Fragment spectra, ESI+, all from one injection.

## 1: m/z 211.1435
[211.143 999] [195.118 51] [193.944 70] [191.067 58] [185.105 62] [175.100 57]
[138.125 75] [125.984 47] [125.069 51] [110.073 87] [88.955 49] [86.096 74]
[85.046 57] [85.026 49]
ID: Tentative composition C11H19N2O2+. It comes off at 1.6 min.

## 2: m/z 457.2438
[455.227 24] [360.689 51] [341.259 19] [280.098 23] [262.126 156] [261.123 999](C14H17N2O3+)
[233.129 24] [198.129 45] [197.128 346](C10H17N2O2+) [169.134 34] [155.083 38] [154.073 54]
[136.075 194](C8H10NO+) [107.049 44](C7H7O+)
ID: [M+H]+ of C24H32N4O5; a weak lead is Mabetailiamide, CC(C)C1NC(=O)C2CCCN2C(=O)C(Cc2ccc(O)cc2)NC(=O)C2CCCN2C1=O or something close to it. Likely class: Carboxylic acids and derivatives. (p = 0.59). It comes off at 1.4 min.
Structure candidates for C24H32N4O5 [M+H]+, most likely first: Mabetailiamide, CC(C)C1NC(=O)C2CCCN2C(=O)C(Cc2ccc(O)cc2)NC(=O)C2CCCN2C1=O 0.59; not listed 0.41

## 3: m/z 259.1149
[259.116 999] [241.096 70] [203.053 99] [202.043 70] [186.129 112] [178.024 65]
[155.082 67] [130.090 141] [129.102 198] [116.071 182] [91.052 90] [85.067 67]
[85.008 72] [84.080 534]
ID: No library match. No formula scored well. By mass alone: 84.080 C5H10N+. Possible markers: 84.080 (lysine or pipecolate immonium). It comes off at 1.9 min.

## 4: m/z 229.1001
[229.100 574](C10H17N2O2S+ (precursor)) [211.099 11] [201.106 14] [182.100 117] [181.947 11] [181.097 999](C9H13N2O2+ (CH4S lost))
[153.102 86](C8H13N2O+ (C2H4OS lost)) [153.066 38] [145.933 12] [126.078 16] [125.072 234](C6H9N2O+) [104.053 17]
[84.082 12] [84.046 42]
ID: [M+H]+ of C10H16N2O2S; a weak lead is cyclo(methionylpropyl), CSCCC1NC(=O)C2CCCN2C1=O or something close to it. (p = 0.60). It comes off at 1.7 min.
Structure candidates for C10H16N2O2S [M+H]+, most likely first: cyclo(methionylpropyl), CSCCC1NC(=O)C2CCCN2C1=O 0.60; not listed 0.40

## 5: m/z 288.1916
[288.190 84](C13H26N3O4+ (precursor)) [217.077 22] [175.107 130](C7H15N2O3+) [171.113 357](C8H15N2O2+) [158.091 23] [157.095 42]
[143.117 75](C7H15N2O+) [131.069 19] [130.065 19] [129.102 132](C6H13N2O+) [120.081 27] [118.086 111](C5H12NO2+)
[87.100 75] [86.096 999](C5H12N+)
ID: [M+H]+ of C13H25N3O4; a weak lead is Ile-Gly-Val, CCC(C)C(N)C(=O)NCC(=O)NC(C(=O)O)C(C)C or something close to it. Likely class: Polypeptides. (p = 0.55). It comes off at 2.0 min.
Structure candidates for C13H25N3O4 [M+H]+, most likely first: Ile-Gly-Val, CCC(C)C(N)C(=O)NCC(=O)NC(C(=O)O)C(C)C 0.55; Leu-Gly-Val, CC(C)CC(N)C(=O)NCC(=O)NC(C(=O)O)C(C)C 0.06; not listed 0.39

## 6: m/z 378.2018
[264.139 34] [263.140 318] [236.146 128] [235.143 802](C13H19N2O2+) [216.140 27] [215.140 33]
[190.121 39] [182.095 25] [137.079 39] [136.076 999](C8H10NO+) [119.048 122](C8H7O+) [117.075 24]
[116.070 748](C5H10NO2+) [91.052 29]
ID: [M+H]+ of C19H27N3O5; a weak lead is Tyr-Val-Pro, CC(C)C(NC(=O)C(N)Cc1ccc(O)cc1)C(=O)N1CCCC1C(=O)O or something close to it. Likely class: Carboxylic acids and derivatives. (p = 0.69). It comes off at 1.4 min.
Structure candidates for C19H27N3O5 [M+H]+, most likely first: Tyr-Val-Pro, CC(C)C(NC(=O)C(N)Cc1ccc(O)cc1)C(=O)N1CCCC1C(=O)O 0.69; Val-Tyr-Pro, CC(C)C(N)C(=O)NC(Cc1ccc(O)cc1)C(=O)N1CCCC1C(=O)O 0.12; not listed 0.19

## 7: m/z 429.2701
[427.249 49] [411.869 45] [390.196 55] [347.928 52] [316.185 103](C14H26N3O5+) [298.144 45]
[281.979 57] [227.174 118](C12H23N2O2+) [204.104 45] [203.101 999](C8H15N2O4+) [199.182 226] [185.169 48]
[116.073 43] [86.097 262](C5H12N+)
ID: Tentative composition C20H37N4O6+. (p = 0.87). It comes off at 1.9 min.

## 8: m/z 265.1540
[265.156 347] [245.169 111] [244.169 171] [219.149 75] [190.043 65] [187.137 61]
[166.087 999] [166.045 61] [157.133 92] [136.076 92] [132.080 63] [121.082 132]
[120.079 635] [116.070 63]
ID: Tentative composition C14H21N2O3+. It comes off at 1.6 min.

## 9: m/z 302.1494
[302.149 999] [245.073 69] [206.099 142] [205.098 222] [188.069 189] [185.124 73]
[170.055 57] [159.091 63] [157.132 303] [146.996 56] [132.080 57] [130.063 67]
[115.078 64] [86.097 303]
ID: Ion C16H20N3O3+, likely [M+H]+ of C16H19N3O3; structure open. It comes off at 1.7 min.

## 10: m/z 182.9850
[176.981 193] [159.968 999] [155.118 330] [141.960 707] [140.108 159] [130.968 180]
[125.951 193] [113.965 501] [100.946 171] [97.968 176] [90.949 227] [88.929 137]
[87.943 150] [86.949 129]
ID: Reads as inorganic or metal-containing ion. This scan alone may not settle the call. (p = 0.78). It comes off at 1.5 min.

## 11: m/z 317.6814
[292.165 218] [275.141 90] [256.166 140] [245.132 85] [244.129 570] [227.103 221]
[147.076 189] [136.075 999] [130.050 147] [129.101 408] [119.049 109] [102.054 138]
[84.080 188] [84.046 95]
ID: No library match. No formula scored well. By mass alone: 102.054 C4H8NO2+, 84.080 C5H10N+. Possible markers: 84.080 (lysine or pipecolate immonium). It comes off at 1.5 min.

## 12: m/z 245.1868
[245.186 230](C12H25N2O3+ (precursor)) [243.180 84] [243.119 81] [234.949 43] [224.043 46] [167.112 43]
[154.064 122] [152.990 68] [132.105 41] [130.052 62] [87.095 84] [86.096 999](C5H12N+)
[84.046 65] [83.059 51](C4H7N2+)
ID: Ion C12H25N2O3+, likely [M+H]+ of C12H24N2O3; structure open. Likely class: Carboxylic acids and derivatives. This scan alone may not settle the call. (p = 0.88). It comes off at 1.9 min.
Structure candidates for C12H24N2O3 [M+H]+, most likely first: Leucylleucine, CC(C)CC(N)C(=O)NC(CC(C)C)C(=O)O 0.09; H-Ile-Leu-OH, CCC(C)C(N)C(=O)NC(CC(C)C)C(=O)O 0.05; H-Leu-Ile-OH, CCC(C)C(NC(=O)C(N)CC(C)C)C(=O)O 0.05; not listed 0.81

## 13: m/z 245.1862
[245.185 308](C12H25N2O3+ (precursor)) [228.157 16] [217.129 41] [199.183 22] [156.078 16] [147.118 16]
[132.096 37] [129.100 32] [120.079 26] [102.090 17] [87.099 104] [86.096 999](C5H12N+)
[84.049 19] [76.060 17]
ID: Ion C12H25N2O3+, likely [M+H]+ of C12H24N2O3; structure open. Likely class: Carboxylic acids and derivatives. This scan alone may not settle the call. (p = 0.87). It comes off at 1.4 min.
Structure candidates for C12H24N2O3 [M+H]+, most likely first: Leucylleucine, CC(C)CC(N)C(=O)NC(CC(C)C)C(=O)O 0.23; H-Leu-Ile-OH, CCC(C)C(NC(=O)C(N)CC(C)C)C(=O)O 0.06; H-Ile-Leu-OH, CCC(C)C(N)C(=O)NC(CC(C)C)C(=O)O 0.04; not listed 0.67

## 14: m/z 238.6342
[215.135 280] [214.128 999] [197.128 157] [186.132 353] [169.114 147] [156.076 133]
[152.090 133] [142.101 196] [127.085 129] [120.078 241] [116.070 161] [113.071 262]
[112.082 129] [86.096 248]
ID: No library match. No formula scored well. It comes off at 1.4 min.

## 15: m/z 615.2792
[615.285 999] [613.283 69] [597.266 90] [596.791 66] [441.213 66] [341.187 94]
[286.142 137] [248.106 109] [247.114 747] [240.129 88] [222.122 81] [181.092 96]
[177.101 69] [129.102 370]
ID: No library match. No formula scored well. Losses from the precursor: H2O to 597.266. It comes off at 1.4 min.

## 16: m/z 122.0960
[122.097 303](C8H12N+ (precursor)) [113.962 88] [106.074 55] [105.070 999](C8H9+ (NH3 lost)) [98.943 58] [97.994 92]
[88.018 69] [82.061 46] [82.011 88] [80.983 58] [79.056 35]
ID: The ion is C8H12N+. Likely class: Benzene and substituted derivatives. This scan alone may not settle the call. (p = 0.98). It comes off at 1.6 min.

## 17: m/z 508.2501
[508.252 999](C22H34N7O7+ (precursor)) [490.248 50] [462.250 23] [437.207 56] [419.206 116] [391.207 24](C18H27N6O4+)
[227.113 96] [166.063 25](C9H10O3+•) [138.064 33] [111.072 32] [110.071 243](C5H8N3+) [95.060 26](C5H7N2+)
[86.095 94](C5H12N+) [84.045 26](C4H6NO+)
ID: Ion C22H34N7O7+, likely [M+H]+ of C22H33N7O7; structure open. Likely class: Polypeptides. (p = 0.82). It comes off at 1.9 min.
Structure candidates for C22H33N7O7 [M+H]+, most likely first: CC(C)CC(NC(=O)CNC(=O)C1CCC(=O)N1)C(=O)NC(Cc1cnc[nH]1)C(=O)NC(C)C(=O)O (in silico) 0.12; CCC(C)C(NC(=O)CNC(=O)C1CCC(=O)N1)C(=O)NC(Cc1cnc[nH]1)C(=O)NC(C)C(=O)O (in silico) 0.07; not listed 0.81

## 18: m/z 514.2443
[514.244 999](C21H36N7O6S+ (precursor)) [496.917 39] [483.748 41] [411.292 37] [399.462 41] [372.675 37]
[341.812 40] [289.099 37](C15H17N2O2S+) [272.159 52] [264.133 41](C13H18N3O3+) [255.149 39] [175.068 37]
[167.080 195](C8H11N2O2+) [158.093 39]
ID: Ion C21H36N7O6S+, likely [M+H]+ of C21H35N7O6S; structure open. This scan alone may not settle the call. (p = 0.77). It comes off at 1.7 min.

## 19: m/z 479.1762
[410.967 54] [303.067 63] [284.165 81] [270.144 221] [253.100 112] [252.084 149]
[251.084 999] [203.105 100](C13H15O2+) [197.129 61] [174.098 72] [173.093 109](C10H14NaO+) [167.025 57](C5H8N2NaOS+)
[110.070 66](C5H8N3+) [87.099 54]
ID: Tentative composition C20H32N4NaO4S2+. This scan alone may not settle the call. (p = 0.64). It comes off at 1.8 min.

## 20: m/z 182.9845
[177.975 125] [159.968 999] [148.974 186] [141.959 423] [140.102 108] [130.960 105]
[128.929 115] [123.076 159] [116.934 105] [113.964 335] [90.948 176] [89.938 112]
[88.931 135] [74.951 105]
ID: Reads as inorganic or metal-containing ion. This scan alone may not settle the call. (p = 0.78). It comes off at 1.9 min.

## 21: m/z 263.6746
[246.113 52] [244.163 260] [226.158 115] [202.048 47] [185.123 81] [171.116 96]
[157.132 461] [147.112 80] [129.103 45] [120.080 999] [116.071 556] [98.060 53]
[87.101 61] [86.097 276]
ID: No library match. No formula scored well. It comes off at 1.9 min.

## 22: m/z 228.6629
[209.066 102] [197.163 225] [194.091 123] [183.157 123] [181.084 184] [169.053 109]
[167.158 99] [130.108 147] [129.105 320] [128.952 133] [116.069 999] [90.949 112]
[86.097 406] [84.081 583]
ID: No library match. No formula scored well. It comes off at 1.4 min.

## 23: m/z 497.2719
[497.275 125] [495.271 41] [365.217 38] [344.198 44](C19H26N3O3+) [268.169 66](C18H22NO+) [250.152 44]
[240.170 55](C12H22N3O2+) [231.114 169] [230.113 999](C9H16N3O4+) [213.085 105] [155.082 113](C7H11N2O2+) [133.059 63]
[127.085 127] [86.096 72](C5H12N+)
ID: [M+H]+ of C22H36N6O7; a weak lead is CCC(C)C(NC(=O)C1CCCN1C(=O)CN)C(=O)N1CCCC1C(=O)NC(CC(N)=O)C(=O)O or something close to it. Likely class: Polypeptides. (p = 0.52). It comes off at 1.9 min.
Structure candidates for C22H36N6O7 [M+H]+, most likely first: CCC(C)C(NC(=O)C1CCCN1C(=O)CN)C(=O)N1CCCC1C(=O)NC(CC(N)=O)C(=O)O 0.30; CC(C)CC(NC(=O)C1CCCN1C(=O)CN)C(=O)N1CCCC1C(=O)NC(CC(N)=O)C(=O)O (in silico) 0.10; not listed 0.60

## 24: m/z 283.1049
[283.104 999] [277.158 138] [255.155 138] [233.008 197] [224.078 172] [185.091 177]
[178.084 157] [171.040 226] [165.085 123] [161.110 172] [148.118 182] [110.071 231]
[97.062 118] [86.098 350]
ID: The ion is C14H16N2NaO3+. Another ion of the same compound would help confirm this. It comes off at 1.3 min.

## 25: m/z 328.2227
[317.029 106] [301.024 166] [249.102 68] [214.165 100] [213.159 306](C11H21N2O2+) [186.169 102]
[185.164 999](C10H21N2O+) [139.047 61] [136.075 64](C8H10NO+) [118.073 68] [116.069 734](C5H10NO2+) [110.071 68](C5H8N3+)
[87.099 68] [86.094 628]
ID: [M+H]+ of C16H29N3O4; a weak lead is Ile-Val-Pro, CCC(C)C(N)C(=O)NC(C(=O)N1CCCC1C(=O)O)C(C)C or something close to it. Likely class: Carboxylic acids and derivatives. (p = 0.52). It comes off at 1.7 min.
Structure candidates for C16H29N3O4 [M+H]+, most likely first: Val-Leu-Pro, CC(C)CC(NC(=O)C(N)C(C)C)C(=O)N1CCCC1C(=O)O 0.29; Val-Ile-Pro, CCC(C)C(NC(=O)C(N)C(C)C)C(=O)N1CCCC1C(=O)O 0.14; Ile-Val-Pro, CCC(C)C(N)C(=O)NC(C(=O)N1CCCC1C(=O)O)C(C)C 0.06; Leu-Val-Pro, CC(C)CC(N)C(=O)NC(C(=O)N1CCCC1C(=O)O)C(C)C 0.05; not listed 0.46

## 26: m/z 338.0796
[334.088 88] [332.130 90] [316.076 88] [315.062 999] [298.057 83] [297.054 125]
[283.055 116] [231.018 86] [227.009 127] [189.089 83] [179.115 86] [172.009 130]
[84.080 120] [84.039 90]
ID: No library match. No formula scored well. By mass alone: 84.080 C5H10N+. It comes off at 1.5 min.

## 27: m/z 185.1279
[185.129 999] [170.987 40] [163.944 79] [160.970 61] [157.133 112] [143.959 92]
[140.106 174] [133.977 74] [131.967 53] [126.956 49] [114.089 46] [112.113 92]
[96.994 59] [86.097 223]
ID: Ion C9H17N2O2+, likely [M+H]+ of C9H16N2O2; structure open. It comes off at 1.8 min.

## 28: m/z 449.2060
[447.228 215] [317.684 154] [316.131 534](C13H22N3O4S+) [247.116 364] [244.123 167] [203.101 574](C8H15N2O4+)
[185.090 313] [183.150 157](C10H19N2O+) [175.105 210] [173.091 999](C7H13N2O3+) [130.086 388](C6H12NO2+) [116.071 316](C5H10NO2+)
[104.052 582](C4H10NS+) [86.097 175](C5H12N+)
ID: Ion C18H33N4O7S+, likely [M+H]+ of C18H32N4O7S; structure open. (p = 0.78). It comes off at 1.5 min.
Structure candidates for C18H32N4O7S [M+H]+, most likely first: CSCCC(NC(=O)C(NC(=O)C(N)C(C)O)C(C)O)C(=O)N1CCCC1C(=O)O 0.37; not listed 0.63

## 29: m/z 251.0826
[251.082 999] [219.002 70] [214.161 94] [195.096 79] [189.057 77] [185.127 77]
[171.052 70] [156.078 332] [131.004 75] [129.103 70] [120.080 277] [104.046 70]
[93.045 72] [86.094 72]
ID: Tentative composition C10H16N2NaO2S+. Another ion of the same compound would help confirm this. It comes off at 1.7 min.

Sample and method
Species named by the depositors: Homo sapiens
Mass spectrometer: maXis
Study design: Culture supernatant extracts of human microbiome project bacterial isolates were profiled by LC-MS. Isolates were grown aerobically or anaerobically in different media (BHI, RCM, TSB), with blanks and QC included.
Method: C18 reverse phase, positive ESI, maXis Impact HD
Setting: anaerobic
Strain: Olsenella sp. F0356
Extract: SPE, 100% methanol elution
Material: culture supernatant
Medium: tryptic soy broth
Dataset: HMP cultures full set
